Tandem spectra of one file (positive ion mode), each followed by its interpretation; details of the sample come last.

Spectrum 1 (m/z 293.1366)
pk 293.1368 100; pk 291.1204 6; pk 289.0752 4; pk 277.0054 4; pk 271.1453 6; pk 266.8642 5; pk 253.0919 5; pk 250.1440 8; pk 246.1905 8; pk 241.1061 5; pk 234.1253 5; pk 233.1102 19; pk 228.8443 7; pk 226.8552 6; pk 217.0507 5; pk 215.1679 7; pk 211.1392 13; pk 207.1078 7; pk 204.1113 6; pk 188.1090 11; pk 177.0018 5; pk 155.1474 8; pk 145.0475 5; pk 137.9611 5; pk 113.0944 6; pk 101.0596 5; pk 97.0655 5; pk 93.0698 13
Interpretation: Ion formula probably C14H22NaO5+. A better scan would help confirm this. RT = 4.2 min

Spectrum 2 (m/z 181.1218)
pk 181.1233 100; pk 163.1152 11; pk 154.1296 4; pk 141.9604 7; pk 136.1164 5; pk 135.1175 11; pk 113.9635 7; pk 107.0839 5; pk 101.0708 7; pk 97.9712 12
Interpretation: Ion formula probably C11H17O2+. RT = 4.1 min

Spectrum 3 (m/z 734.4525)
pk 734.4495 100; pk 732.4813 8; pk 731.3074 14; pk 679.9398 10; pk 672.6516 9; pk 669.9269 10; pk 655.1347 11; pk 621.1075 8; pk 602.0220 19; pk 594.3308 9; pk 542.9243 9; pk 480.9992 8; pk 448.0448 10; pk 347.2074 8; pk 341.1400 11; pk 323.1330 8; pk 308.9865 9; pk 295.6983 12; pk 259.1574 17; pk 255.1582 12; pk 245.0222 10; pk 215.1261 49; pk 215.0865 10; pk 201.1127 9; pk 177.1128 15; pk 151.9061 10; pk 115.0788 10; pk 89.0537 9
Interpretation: Ion formula C33H68NO16+; adduct and structure open. A better scan would help confirm this. RT = 4.0 min

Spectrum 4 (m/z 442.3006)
pk 442.3003 10 "precursor"; pk 440.2445 7; pk 440.2012 7; pk 426.2837 7; pk 425.2738 23 "C20H41O9+ (NH3 lost)"; pk 424.2856 6; pk 422.2118 5; pk 414.0130 4; pk 405.1062 5; pk 401.2479 4; pk 398.2047 5; pk 379.8785 6; pk 378.9474 4; pk 373.2474 4; pk 372.0442 7; pk 319.1723 6; pk 316.1134 5; pk 263.1203 5; pk 258.1702 5; pk 217.1193 7; pk 144.1096 6; pk 143.1070 100 "C8H15O2+"; pk 137.1284 6; pk 133.1016 5 "C10H13+"; pk 103.0386 6 "C4H7O3+"; pk 99.0844 7; pk 95.0868 4; pk 91.0548 5 "C7H7+"
Interpretation: Ion formula probably C20H44NO9+. Estimated probability 0.60. RT = 4.2 min

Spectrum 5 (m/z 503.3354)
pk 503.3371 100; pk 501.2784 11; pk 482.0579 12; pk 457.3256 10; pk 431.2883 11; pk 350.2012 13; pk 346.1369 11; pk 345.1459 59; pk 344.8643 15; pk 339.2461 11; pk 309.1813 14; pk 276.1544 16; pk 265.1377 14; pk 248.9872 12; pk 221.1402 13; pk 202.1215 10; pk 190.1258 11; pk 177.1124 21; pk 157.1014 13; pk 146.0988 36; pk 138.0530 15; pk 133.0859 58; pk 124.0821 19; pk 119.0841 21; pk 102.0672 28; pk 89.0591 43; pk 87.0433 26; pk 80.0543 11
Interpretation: Fragments with one fitting formula: 157.1014 C12H13+, 133.0859 C6H13O3+, 89.0591 C4H9O2+, 87.0433 C4H7O2+. Often a marker: 133.0859 (polyethylene glycol unit), 89.0591 (polyethylene glycol unit); isomers are possible. RT = 4.0 min

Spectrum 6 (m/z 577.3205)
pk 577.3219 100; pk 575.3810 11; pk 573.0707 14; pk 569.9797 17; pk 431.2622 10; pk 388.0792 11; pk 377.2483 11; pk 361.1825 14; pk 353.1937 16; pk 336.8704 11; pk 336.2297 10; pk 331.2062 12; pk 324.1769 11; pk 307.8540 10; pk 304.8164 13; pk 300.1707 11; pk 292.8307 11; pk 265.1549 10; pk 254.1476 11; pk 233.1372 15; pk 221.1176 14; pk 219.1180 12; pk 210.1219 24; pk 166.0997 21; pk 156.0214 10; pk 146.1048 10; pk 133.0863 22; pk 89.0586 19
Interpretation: Ion formula probably C28H49O12+. A better scan would help confirm this. RT = 4.1 min

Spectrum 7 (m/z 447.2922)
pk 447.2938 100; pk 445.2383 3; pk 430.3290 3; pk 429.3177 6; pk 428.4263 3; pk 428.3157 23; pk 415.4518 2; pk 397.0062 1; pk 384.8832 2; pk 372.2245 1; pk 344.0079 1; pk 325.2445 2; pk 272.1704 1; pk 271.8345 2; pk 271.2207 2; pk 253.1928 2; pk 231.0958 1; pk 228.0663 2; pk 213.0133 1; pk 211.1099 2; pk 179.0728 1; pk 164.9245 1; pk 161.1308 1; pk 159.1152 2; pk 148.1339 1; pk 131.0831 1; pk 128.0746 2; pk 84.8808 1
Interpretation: Ion formula probably C21H44NaO8+. This ion alone may not settle the call. RT = 4.0 min

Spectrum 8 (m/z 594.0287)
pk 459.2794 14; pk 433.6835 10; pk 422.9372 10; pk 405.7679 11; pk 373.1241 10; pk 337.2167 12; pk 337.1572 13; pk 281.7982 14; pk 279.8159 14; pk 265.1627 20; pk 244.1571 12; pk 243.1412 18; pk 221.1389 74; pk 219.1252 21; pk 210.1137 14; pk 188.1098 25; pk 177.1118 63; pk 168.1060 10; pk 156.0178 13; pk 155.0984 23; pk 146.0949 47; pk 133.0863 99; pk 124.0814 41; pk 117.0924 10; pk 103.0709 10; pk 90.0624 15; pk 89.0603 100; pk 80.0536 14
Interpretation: Fragments with one fitting formula: 133.0863 C6H13O3+, 89.0603 C4H9O2+. Often a marker: 133.0863 (polyethylene glycol unit), 89.0603 (polyethylene glycol unit); isomers are possible. RT = 3.9 min

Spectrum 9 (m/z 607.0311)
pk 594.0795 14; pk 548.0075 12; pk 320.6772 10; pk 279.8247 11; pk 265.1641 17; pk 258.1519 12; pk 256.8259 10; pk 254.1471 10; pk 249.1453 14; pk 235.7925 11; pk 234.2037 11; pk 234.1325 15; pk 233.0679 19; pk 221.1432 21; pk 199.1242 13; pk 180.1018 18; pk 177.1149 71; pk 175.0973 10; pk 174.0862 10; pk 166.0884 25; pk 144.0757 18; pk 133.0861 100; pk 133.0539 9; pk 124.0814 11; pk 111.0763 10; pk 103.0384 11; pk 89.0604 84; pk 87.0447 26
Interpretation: Fragments with one fitting formula: 174.0862 C6H12N3O3+, 144.0757 C5H10N3O2+, 133.0861 C6H13O3+, 103.0384 C4H7O3+, 89.0604 C4H9O2+, 87.0447 C4H7O2+. Often a marker: 133.0861 (polyethylene glycol unit), 89.0604 (polyethylene glycol unit); isomers are possible. RT = 3.9 min

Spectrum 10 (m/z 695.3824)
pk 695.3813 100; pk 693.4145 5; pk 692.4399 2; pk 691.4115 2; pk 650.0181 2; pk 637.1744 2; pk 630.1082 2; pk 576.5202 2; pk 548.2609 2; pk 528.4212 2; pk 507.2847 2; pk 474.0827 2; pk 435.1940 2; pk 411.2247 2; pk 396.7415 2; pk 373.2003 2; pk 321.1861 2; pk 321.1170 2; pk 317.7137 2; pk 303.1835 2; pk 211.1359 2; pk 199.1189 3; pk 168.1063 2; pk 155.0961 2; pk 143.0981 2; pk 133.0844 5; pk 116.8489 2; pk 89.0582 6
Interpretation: Ion formula probably C31H60NaO15+. This ion alone may not settle the call. RT = 3.9 min

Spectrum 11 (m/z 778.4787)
pk 778.4818 100 "precursor"; pk 776.0771 12; pk 763.1484 9; pk 761.4579 13; pk 721.8863 8; pk 674.2034 10; pk 670.8918 9; pk 615.2236 11; pk 568.6276 14; pk 531.1937 8; pk 508.7818 8; pk 494.2936 8; pk 433.9558 8; pk 377.1791 10 "C17H29O9+"; pk 357.0800 12 "C15H17O10+"; pk 347.1994 13 "C24H27O2+"; pk 307.7529 10; pk 303.1798 18 "C15H27O6+"; pk 270.1537 11 "C10H24NO7+"; pk 259.1456 10; pk 245.1405 8 "C15H19NO2+•"; pk 221.1263 11; pk 216.1306 10; pk 215.1284 77 "C11H19O4+"; pk 180.1021 10 "C10H14NO2+"; pk 174.0717 8; pk 141.1022 11; pk 89.0592 28 "C4H9O2+"
Interpretation: C35H72NO17+; most likely C35H68O17 as [M+NH4]+. No structure assigned. A better scan would help confirm this. Estimated probability 0.90. RT = 4.0 min.
Structure candidates for C35H68O17 [M+NH4]+, most likely first: 19% O=C(O)CCCCCCCC(=O)OCCOCCOCCOCCOCCOCCOCCOCCOCCOCCOCCOCCOCCO (in silico); 81% something else

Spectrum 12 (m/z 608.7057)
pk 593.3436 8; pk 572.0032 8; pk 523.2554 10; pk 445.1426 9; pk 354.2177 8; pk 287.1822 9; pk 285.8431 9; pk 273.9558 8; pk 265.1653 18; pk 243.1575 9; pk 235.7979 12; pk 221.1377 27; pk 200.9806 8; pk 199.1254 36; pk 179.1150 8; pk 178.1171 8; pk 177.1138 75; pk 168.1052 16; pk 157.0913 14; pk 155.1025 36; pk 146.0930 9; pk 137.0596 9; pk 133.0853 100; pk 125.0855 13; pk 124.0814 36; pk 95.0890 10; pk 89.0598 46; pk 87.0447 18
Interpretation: Fragments with one fitting formula: 89.0598 C4H9O2+, 87.0447 C4H7O2+. Often a marker: 89.0598 (polyethylene glycol unit); isomers are possible. RT = 3.9 min

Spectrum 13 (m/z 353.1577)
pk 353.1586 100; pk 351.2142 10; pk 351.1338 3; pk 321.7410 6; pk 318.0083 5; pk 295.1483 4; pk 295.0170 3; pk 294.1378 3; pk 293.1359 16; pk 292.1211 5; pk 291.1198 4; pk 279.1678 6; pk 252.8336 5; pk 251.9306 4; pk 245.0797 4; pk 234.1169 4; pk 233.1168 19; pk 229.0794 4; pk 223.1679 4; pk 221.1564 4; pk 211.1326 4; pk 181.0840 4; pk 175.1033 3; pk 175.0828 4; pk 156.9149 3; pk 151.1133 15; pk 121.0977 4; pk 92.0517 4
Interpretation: Ion formula probably C16H26NaO7+. RT = 4.2 min

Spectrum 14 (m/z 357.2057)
pk 355.1783 7; pk 339.1952 100 "C22H27O3+ (H2O lost)"; pk 312.2024 13; pk 311.2000 28 "C21H27O2+ (CH2O2 lost)"; pk 293.1912 13 "C21H25O+ (CH2O2 + H2O lost)"; pk 267.1613 10; pk 265.1565 28; pk 253.1561 16; pk 241.1224 7 "C16H17O2+"; pk 237.1423 8; pk 225.1268 26 "C16H17O+"; pk 211.1143 9; pk 203.1450 7; pk 189.1274 8 "C13H17O+"; pk 185.0937 11; pk 165.0919 11; pk 161.0954 11 "C11H13O+"; pk 159.0752 11; pk 151.1156 8; pk 149.1311 8; pk 147.0822 19; pk 137.0994 12; pk 136.0850 9; pk 135.0818 24; pk 133.1047 12; pk 131.0827 9; pk 129.0676 7; pk 121.0645 28 "C8H9O+"
Interpretation: C22H29O4+; most likely C22H28O4 as [M+H]+. No structure assigned. Estimated probability 0.73. RT = 4.1 min.
Structure candidates, most likely first: 14% CC1CC2C3CCC4=CC(=O)C=CC4(C)C34OC4CC2(C)C1C(=O)CO as [M+H]+; 4% CC12C=CC(=O)C=C1CCC1C2C(=O)CC2(C)C(C(=O)CO)CCCC12 as [M+H]+; 3% methylprednisolone, CC1CC2C(C(O)CC3(C)C2CCC3(O)C(=O)CO)C2(C)C=CC(=O)C=C12 as [M+H-H2O]+; 79% something else

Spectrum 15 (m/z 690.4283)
pk 690.4305 81 "precursor"; pk 685.7704 6; pk 656.9474 6; pk 655.3939 6; pk 651.2021 8; pk 622.1555 8; pk 586.0624 6; pk 499.2798 8; pk 495.1129 7; pk 480.9308 7; pk 471.1733 6; pk 435.2539 7; pk 393.1727 6; pk 362.7843 6; pk 323.1248 6; pk 303.2089 7 "C23H27+"; pk 303.1783 13 "C15H27O6+"; pk 288.9871 6; pk 285.0158 8; pk 260.1607 8; pk 259.1541 21 "C13H23O5+"; pk 216.1346 12; pk 215.1274 100 "C11H19O4+"; pk 205.1071 7 "C9H17O5+"; pk 133.0862 17 "C6H13O3+"; pk 124.0795 8; pk 89.0587 10 "C4H9O2+"; pk 83.0497 6 "C5H7O+"
Interpretation: C31H64NO15+; most likely C31H60O15 as [M+NH4]+. No structure assigned. A better scan would help confirm this. Estimated probability 0.74. RT = 3.9 min.
Structure candidates for C31H60O15 [M+NH4]+, most likely first: 14% O=C(O)CCCCCCCC(=O)OCCOCCOCCOCCOCCOCCOCCOCCOCCOCCOCCO (in silico); 86% something else

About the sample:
Species: Homo sapiens
MS platform: maXis impact HD
Preparation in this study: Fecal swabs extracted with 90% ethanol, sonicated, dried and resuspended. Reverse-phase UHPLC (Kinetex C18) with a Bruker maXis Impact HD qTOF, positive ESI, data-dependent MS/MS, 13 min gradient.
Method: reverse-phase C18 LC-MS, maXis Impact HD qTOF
Extract: 90% ethanol-water
Material: stool (fecal swab)
Title: American Gut Phase 1 - Metabolomics
